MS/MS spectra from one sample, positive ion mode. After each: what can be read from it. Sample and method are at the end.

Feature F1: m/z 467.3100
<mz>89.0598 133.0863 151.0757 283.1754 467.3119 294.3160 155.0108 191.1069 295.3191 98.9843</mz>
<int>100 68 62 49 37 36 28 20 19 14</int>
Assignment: By mass alone: 151.0757 C9H11O2+, 133.0863 C6H13O3+, 89.0598 C4H9O2+. No formula scored well. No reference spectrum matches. Elutes at 5.9 min.

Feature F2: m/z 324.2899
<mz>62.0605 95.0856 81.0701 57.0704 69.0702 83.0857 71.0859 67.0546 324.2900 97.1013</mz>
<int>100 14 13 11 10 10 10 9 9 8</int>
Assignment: Probably NAE 18:2, C20H37NO2, as [M+H]+. (p = 0.80). Elutes at 5.9 min.
Assigned peaks: m/z 57.0704 C4H9+; m/z 62.0605 C2H8NO+; m/z 67.0546 C5H7+; m/z 69.0702 C5H9+; m/z 71.0859 C5H11+; m/z 81.0701 C6H9+; m/z 83.0857 C6H11+; m/z 95.0856 C7H11+; m/z 97.1013 C7H13+; m/z 324.2900 precursor

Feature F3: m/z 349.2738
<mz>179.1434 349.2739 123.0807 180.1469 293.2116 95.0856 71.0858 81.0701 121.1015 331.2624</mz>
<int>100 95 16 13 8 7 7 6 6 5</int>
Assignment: Tentatively 12,15-Epoxy-13,14-dimethyleicosa-10,12,14-trienoic acid, CCCCCc1oc(C=CCCCCCCCCC(=O)O)c(C)c1C or a related isomer (C22H36O3, [M+H]+). (p = 0.51). Elutes at 5.9 min.
Assigned peaks: m/z 71.0858 C5H11+; m/z 81.0701 C6H9+; m/z 95.0856 C7H11+; m/z 121.1015 C9H13+; m/z 123.0807 C8H11O+; m/z 179.1434 C12H19O+; m/z 293.2116 C18H29O3+; m/z 349.2739 precursor
Candidates for C22H36O3 [M+H]+, with the chance of each: 12,15-Epoxy-13,14-dimethyleicosa-10,12,14-trienoic acid, CCCCCc1oc(C=CCCCCCCCCC(=O)O)c(C)c1C: 0.29; 10-(4-octylfuran-3-yl)dec-8-enoic acid, CCCCCCCCc1cocc1CC=CCCCCCCC(=O)O: 0.04; something else: 0.67

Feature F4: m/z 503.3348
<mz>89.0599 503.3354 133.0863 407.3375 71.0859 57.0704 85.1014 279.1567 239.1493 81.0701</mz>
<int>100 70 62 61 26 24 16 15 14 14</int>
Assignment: Tentative composition C28H48NaO6+. This scan alone may not settle the call. (p = 0.75). Elutes at 5.9 min.
Assigned peaks: m/z 57.0704 C4H9+; m/z 71.0859 C5H11+; m/z 81.0701 C6H9+; m/z 85.1014 C6H13+; m/z 239.1493 C10H23O6+; m/z 279.1567 C14H24NaO4+; m/z 503.3354 precursor

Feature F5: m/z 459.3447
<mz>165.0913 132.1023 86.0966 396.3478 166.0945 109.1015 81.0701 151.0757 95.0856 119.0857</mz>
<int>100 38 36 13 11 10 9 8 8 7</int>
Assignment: By mass alone: 151.0757 C9H11O2+, 132.1023 C6H14NO2+, 119.0857 C9H11+, 109.1015 C8H13+, 95.0856 C7H11+, 86.0966 C5H12N+, 81.0701 C6H9+. Tentative formulas, best first: C24H47N2O6+ 0.11. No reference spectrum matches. Elutes at 5.9 min.

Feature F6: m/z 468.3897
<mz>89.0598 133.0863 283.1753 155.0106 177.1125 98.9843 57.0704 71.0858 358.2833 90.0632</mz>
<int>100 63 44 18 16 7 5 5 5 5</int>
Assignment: C24H54NO7+; most likely C24H50O7 as [M+NH4]+. No structure assigned. Class: Organooxygen compounds. (p = 0.82). Elutes at 6.0 min.
Assigned peaks: m/z 57.0704 C4H9+; m/z 71.0858 C5H11+; m/z 283.1753 C12H27O7+
Candidates for C24H50O7 [M+NH4]+, with the chance of each: Hexaethylene glycol monododecyl ether, CCCCCCCCCCCCOCCOCCOCCOCCOCCOCCO: 0.16; CCCCCCCC(CCCC)OCCOCCOCCOCCOCCOCCO: 0.06; CCCCCCCCCCC(C)OCCOCCOCCOCCOCCOCCO (in silico): 0.05; something else: 0.73

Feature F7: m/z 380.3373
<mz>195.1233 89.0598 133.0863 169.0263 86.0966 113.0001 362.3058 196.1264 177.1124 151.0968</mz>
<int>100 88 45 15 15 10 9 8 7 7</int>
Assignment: Tentatively 3,6,9,12-Tetraoxatetracosan-1-ol, CCCCCCCCCCCCOCCOCCOCCOCCO or a related isomer (C20H42O5, [M+NH4]+). Class: Organooxygen compounds. (p = 0.68). Elutes at 6.0 min.
Assigned peaks: m/z 151.0968 C6H15O4+; m/z 195.1233 C8H19O5+
Candidates for C20H42O5 [M+NH4]+, with the chance of each: 3,6,9,12-Tetraoxatetracosan-1-ol, CCCCCCCCCCCCOCCOCCOCCOCCO: 0.68; 2-[2-[2-(2-dodecan-2-yloxyethoxy)ethoxy]ethoxy]ethanol, CCCCCCCCCCC(C)OCCOCCOCCOCCO: 0.09; 2-[2-[2-(2-dodecan-3-yloxyethoxy)ethoxy]ethoxy]ethanol, CCCCCCCCCC(CC)OCCOCCOCCOCCO: 0.06; something else: 0.17

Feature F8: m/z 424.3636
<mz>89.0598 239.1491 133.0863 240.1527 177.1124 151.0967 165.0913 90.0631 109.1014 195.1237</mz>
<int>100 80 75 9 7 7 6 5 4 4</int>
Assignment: [M+NH4]+ of C22H46O6; probably Laureth-5, CCCCCCCCCCCCOCCOCCOCCOCCOCCO or a near isomer. Class: Organooxygen compounds. (p = 0.77). Elutes at 6.0 min.
Assigned peaks: m/z 109.1014 C8H13+; m/z 151.0967 C6H15O4+; m/z 165.0913 C10H13O2+; m/z 195.1237 C8H19O5+; m/z 239.1491 C10H23O6+
Candidates for C22H46O6 [M+NH4]+, with the chance of each: Laureth-5, CCCCCCCCCCCCOCCOCCOCCOCCOCCO: 0.48; CCCCCCCCCCC(C)OCCOCCOCCOCCOCCO: 0.17; CCCCCCCCCC(CC)OCCOCCOCCOCCOCCO: 0.09; CCCCCCCC(CCCC)OCCOCCOCCOCCOCCO: 0.04; something else: 0.22

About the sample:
Organism: Homo sapiens
Instrument: Q Exactive
Preparation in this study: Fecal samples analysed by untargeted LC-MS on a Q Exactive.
Clinical group: inflammatory bowel disease
Material: feces
Dataset: IBD Stool Samples Metabolomics
Repository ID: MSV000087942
